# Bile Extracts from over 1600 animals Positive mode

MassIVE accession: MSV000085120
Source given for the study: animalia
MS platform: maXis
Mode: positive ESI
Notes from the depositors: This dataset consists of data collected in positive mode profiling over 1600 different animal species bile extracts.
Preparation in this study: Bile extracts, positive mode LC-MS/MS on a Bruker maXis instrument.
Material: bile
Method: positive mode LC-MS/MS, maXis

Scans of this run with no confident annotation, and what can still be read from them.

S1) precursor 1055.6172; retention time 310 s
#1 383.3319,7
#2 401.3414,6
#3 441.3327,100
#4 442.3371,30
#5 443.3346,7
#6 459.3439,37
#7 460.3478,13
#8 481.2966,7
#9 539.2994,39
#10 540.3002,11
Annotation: Tentative composition C54H96NaO14S2+. (p = 0.65)

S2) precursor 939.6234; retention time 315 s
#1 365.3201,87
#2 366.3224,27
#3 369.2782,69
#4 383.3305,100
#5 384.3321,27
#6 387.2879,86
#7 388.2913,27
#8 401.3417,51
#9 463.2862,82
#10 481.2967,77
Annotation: Tentative composition C52H88N2NaO11+. This ion alone may not settle the call. (p = 0.72)

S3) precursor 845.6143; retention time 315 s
#1 333.1957,10
#2 353.2866,15 C25H37O+
#3 369.2766,100 C25H37O2+
#4 370.2808,26
#5 371.2974,13 C25H39O2+
#6 387.2873,76 C25H39O3+
#7 388.2887,21
#8 441.3364,16 C29H45O3+
#9 447.2542,8
#10 459.3459,10 C29H47O4+
Annotation: Tentative composition C50H85O10+. (p = 0.79)

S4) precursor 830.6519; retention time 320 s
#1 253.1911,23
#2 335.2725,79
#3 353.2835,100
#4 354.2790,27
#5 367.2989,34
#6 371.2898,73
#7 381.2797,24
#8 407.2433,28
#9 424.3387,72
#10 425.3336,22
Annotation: Not annotated.

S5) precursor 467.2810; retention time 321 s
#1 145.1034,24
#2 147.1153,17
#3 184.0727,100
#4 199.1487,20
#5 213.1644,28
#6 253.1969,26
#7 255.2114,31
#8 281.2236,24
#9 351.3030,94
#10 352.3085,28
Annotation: Not annotated.

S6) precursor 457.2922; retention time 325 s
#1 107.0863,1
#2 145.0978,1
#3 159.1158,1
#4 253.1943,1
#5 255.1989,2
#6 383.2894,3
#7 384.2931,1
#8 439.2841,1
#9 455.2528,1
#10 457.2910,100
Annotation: Losses from the precursor: H2O to 439.2841, C2H2O3 to 383.2894. By mass alone: 107.0863 C8H11+.

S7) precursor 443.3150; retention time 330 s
#1 169.1016,4 C13H13+
#2 195.1199,3
#3 251.1784,8
#4 253.1922,4
#5 269.1881,5 C17H26NaO+ loss of C9H18O3
#6 287.1964,7 C17H28NaO2+ loss of C9H16O2
#7 407.2933,7
#8 425.3061,3 C26H42NaO3+ loss of H2O
#9 441.2919,4
#10 443.3118,100 C26H44NaO4+ (precursor)
Annotation: Tentative composition C26H44NaO4+. This ion alone may not settle the call. (p = 0.79)

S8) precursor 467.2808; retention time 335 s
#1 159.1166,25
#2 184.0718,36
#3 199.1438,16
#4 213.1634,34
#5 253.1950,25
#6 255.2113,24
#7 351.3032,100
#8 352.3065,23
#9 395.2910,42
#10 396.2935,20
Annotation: By mass alone: 159.1166 C12H15+.
